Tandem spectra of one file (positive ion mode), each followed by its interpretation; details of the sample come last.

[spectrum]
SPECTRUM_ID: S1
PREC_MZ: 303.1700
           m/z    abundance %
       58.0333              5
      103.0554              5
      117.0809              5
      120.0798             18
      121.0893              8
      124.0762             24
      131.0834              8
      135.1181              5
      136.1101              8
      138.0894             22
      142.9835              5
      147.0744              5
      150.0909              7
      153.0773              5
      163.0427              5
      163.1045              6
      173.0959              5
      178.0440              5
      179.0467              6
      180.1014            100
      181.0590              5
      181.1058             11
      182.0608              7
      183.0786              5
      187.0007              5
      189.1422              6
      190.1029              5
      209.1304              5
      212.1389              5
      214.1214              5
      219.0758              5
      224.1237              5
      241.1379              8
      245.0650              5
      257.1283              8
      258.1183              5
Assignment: Best ion formula, uncertain: C17H23N2O3+. (p = 0.56). Eluted at 264 s.

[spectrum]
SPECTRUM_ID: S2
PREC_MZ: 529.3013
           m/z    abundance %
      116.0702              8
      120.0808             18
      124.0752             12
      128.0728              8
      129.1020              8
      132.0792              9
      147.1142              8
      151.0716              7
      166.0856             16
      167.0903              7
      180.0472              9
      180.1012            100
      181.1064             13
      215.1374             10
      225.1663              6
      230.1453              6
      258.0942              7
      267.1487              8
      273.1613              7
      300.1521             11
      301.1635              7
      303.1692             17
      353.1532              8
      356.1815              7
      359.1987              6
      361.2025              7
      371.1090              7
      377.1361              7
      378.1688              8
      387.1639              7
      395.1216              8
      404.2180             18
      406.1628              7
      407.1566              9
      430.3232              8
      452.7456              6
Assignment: Fragments with one fitting formula: 129.1020 C6H13N2O+, 120.0808 C8H10N+, 116.0702 C5H10NO2+. No formula scored well. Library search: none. Eluted at 278 s.

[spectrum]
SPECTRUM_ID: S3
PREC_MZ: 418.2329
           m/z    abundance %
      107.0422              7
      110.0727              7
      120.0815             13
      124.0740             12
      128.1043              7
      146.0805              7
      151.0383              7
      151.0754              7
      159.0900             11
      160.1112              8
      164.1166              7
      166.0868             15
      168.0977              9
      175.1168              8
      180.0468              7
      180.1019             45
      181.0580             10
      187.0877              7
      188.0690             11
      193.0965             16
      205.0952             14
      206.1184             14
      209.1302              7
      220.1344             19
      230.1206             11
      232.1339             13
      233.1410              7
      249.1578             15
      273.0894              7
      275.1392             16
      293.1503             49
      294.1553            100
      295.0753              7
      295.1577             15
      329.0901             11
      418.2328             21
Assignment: Fragments with one fitting formula: 160.1112 C11H14N+, 146.0805 C6H12NO3+. No formula scored well. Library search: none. Eluted at 265 s.

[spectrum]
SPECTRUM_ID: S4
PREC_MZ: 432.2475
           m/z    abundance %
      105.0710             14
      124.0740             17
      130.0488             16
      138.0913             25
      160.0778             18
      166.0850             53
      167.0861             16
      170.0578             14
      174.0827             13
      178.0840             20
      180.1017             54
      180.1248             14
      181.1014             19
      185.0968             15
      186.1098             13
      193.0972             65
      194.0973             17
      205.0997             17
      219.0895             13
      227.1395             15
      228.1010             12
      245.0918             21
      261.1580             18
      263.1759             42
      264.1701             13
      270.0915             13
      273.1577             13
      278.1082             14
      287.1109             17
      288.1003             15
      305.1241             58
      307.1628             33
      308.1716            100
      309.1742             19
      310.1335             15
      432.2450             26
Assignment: Fragments with one fitting formula: 138.0913 C8H12NO+, 130.0488 C5H8NO3+. No formula scored well. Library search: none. Eluted at 283 s.

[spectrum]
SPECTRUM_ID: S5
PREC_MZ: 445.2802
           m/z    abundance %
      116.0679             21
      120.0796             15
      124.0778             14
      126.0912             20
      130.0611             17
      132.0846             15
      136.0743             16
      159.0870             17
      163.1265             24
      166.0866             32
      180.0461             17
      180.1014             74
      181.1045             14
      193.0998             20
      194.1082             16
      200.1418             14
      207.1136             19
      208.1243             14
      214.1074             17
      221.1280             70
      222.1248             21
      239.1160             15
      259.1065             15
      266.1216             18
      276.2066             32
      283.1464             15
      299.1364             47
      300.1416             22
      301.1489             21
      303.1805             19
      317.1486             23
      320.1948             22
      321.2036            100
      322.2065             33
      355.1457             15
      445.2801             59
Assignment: Fragments with one fitting formula: 166.0866 C9H12NO2+, 126.0912 C7H12NO+, 120.0796 C8H10N+. No formula scored well. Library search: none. Eluted at 267 s.

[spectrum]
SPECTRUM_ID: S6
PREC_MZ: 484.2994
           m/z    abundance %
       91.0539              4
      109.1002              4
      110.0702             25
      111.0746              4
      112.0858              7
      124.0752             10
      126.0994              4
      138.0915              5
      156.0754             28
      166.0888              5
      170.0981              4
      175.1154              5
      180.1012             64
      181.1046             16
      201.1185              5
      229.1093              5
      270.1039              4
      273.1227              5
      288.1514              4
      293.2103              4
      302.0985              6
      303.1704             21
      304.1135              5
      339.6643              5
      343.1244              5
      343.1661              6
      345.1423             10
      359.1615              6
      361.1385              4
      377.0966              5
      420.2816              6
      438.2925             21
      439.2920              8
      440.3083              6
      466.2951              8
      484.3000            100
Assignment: Precursor loses CH2O2 to 438.2925. Fragments with one fitting formula: 156.0754 C6H10N3O2+, 112.0858 C5H10N3+, 110.0702 C5H8N3+. Tentative formulas, best first: C24H42N3O7+, score 0.28. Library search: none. Eluted at 289 s.

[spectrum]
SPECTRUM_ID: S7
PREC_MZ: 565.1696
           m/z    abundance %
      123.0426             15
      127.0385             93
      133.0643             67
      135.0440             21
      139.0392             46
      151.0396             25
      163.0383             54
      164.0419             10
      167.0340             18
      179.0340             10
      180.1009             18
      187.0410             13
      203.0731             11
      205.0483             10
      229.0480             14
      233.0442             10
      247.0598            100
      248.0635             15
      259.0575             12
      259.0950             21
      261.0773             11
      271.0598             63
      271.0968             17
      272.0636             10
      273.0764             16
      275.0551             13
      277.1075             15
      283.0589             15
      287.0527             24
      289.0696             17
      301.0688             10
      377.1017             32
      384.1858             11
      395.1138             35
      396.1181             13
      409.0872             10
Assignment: Ion C30H29O11+, likely [M+H]+ of C30H28O11; structure open. (p = 0.75). Eluted at 276 s.

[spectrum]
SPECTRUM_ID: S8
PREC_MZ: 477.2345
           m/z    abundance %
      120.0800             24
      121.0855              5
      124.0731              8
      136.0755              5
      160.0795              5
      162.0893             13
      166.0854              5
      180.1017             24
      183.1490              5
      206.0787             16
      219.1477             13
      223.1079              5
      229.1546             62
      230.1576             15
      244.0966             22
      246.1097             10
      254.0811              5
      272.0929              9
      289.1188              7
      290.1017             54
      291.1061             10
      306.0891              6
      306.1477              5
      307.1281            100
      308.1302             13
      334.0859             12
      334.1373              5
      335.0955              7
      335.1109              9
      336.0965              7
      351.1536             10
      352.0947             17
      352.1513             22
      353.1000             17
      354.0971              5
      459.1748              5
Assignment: Fragments with one fitting formula: 136.0755 C8H10NO+, 120.0800 C8H10N+. No formula scored well. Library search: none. Eluted at 273 s.

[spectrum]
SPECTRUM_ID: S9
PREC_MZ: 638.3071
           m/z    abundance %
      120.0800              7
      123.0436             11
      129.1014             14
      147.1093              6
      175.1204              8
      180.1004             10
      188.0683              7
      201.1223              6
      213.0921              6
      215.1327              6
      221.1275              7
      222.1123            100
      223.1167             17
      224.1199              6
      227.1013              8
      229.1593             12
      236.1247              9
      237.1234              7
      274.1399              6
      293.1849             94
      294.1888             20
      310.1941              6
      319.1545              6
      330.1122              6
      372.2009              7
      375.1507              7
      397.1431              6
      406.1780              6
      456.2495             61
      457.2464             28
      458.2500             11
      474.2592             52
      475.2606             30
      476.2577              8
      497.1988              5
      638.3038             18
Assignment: [M+H]+ of C34H43N3O9; best candidate, uncertain: O=C(CCc1ccc(O)c(O)c1)NCCCCN(CCCNC(=O)CCc1ccc(O)c(O)c1)C(=O)CCc1ccc(O)c(O)c1. Class: Phenols. (p = 0.55). Eluted at 274 s.
Ranked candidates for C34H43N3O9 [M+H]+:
  0.55 O=C(CCc1ccc(O)c(O)c1)NCCCCN(CCCNC(=O)CCc1ccc(O)c(O)c1)C(=O)CCc1ccc(O)c(O)c1
  0.45 not listed

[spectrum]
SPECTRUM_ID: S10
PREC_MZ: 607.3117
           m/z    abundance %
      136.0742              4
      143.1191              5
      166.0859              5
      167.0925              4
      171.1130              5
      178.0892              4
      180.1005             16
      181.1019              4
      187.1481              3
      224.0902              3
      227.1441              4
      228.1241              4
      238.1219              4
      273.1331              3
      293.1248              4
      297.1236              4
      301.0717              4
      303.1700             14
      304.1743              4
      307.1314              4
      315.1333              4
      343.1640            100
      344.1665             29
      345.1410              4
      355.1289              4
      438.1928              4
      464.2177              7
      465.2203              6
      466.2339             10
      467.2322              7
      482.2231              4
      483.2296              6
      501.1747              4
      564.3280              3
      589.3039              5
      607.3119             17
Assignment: Best ion formula, uncertain: C33H43N4O7+. Class: Tetrapyrroles and derivatives. (p = 0.86). Eluted at 283 s.

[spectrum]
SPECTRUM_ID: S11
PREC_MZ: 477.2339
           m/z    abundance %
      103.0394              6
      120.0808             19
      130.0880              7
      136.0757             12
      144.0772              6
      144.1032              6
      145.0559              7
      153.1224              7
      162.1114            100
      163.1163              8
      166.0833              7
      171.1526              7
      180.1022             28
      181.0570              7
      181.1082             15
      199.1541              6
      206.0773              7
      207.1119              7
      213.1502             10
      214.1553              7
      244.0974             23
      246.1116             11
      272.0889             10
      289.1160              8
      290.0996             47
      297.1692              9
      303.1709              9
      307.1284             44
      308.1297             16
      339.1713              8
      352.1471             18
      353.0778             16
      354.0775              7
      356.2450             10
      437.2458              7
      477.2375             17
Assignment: Fragments with one fitting formula: 136.0757 C8H10NO+, 120.0808 C8H10N+, 103.0394 C4H7O3+. No formula scored well. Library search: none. Eluted at 282 s.

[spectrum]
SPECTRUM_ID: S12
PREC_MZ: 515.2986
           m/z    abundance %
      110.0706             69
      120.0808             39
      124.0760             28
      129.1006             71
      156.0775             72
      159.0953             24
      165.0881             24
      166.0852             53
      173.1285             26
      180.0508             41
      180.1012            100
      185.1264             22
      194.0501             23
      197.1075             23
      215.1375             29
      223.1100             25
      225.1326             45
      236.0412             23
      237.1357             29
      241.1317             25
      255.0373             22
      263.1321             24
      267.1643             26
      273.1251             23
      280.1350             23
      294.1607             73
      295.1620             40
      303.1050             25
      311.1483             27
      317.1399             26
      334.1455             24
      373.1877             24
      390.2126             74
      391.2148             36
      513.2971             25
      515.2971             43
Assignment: Fragments with one fitting formula: 124.0760 C7H10NO+, 120.0808 C8H10N+, 110.0706 C5H8N3+. No formula scored well. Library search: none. Eluted at 268 s.

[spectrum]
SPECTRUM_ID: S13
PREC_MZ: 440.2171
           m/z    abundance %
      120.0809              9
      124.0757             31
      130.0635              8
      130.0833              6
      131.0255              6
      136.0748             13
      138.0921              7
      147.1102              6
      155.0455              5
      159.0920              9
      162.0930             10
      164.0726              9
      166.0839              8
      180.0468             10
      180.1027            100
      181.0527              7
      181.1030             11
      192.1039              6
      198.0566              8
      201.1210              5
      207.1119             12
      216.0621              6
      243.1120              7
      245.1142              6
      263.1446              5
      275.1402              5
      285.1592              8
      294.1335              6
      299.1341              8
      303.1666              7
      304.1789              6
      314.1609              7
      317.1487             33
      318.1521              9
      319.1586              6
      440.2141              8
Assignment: Fragments with one fitting formula: 124.0757 C7H10NO+, 120.0809 C8H10N+. No formula scored well. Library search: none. Eluted at 279 s.

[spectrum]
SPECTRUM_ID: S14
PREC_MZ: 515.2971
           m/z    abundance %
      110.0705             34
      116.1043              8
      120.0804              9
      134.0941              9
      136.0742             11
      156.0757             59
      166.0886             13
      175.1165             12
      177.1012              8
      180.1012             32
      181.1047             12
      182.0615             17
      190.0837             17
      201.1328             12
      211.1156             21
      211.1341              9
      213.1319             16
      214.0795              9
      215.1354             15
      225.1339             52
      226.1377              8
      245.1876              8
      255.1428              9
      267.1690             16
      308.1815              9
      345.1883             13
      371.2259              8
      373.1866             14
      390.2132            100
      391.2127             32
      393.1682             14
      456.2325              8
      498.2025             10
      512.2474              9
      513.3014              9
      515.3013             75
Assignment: Fragments with one fitting formula: 156.0757 C6H10N3O2+, 120.0804 C8H10N+, 110.0705 C5H8N3+. No formula scored well. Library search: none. Eluted at 266 s.

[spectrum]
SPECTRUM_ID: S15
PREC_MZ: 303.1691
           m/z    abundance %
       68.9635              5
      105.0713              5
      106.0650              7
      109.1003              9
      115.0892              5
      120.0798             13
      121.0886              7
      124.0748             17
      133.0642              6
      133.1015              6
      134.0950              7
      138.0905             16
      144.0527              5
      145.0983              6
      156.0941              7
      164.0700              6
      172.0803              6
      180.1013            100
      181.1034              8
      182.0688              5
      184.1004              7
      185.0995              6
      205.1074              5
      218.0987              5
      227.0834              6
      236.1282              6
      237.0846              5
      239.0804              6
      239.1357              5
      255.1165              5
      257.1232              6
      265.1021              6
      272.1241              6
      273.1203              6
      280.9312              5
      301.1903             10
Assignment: Best ion formula, uncertain: C17H23N2O3+. (p = 0.66). Eluted at 266 s.

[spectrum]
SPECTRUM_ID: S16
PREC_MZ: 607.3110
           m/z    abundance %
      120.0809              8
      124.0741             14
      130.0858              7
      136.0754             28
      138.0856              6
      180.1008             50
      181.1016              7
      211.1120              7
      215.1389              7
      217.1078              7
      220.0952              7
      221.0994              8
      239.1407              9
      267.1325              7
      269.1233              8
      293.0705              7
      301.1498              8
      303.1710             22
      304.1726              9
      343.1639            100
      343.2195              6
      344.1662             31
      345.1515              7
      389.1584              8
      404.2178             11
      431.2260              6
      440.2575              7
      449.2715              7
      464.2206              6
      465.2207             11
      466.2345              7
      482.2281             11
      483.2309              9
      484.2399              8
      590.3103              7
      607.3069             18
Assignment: Best ion formula, uncertain: C33H43N4O7+. (p = 0.78). Eluted at 281 s.

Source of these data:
The study covers: Homo sapiens, Rattus norvegicus
MS platform: maXis
Preparation in this study: Stool extracts, C18 reversed-phase UHPLC, Bruker maXis Impact QTOF, positive polarity LC-MS/MS.
This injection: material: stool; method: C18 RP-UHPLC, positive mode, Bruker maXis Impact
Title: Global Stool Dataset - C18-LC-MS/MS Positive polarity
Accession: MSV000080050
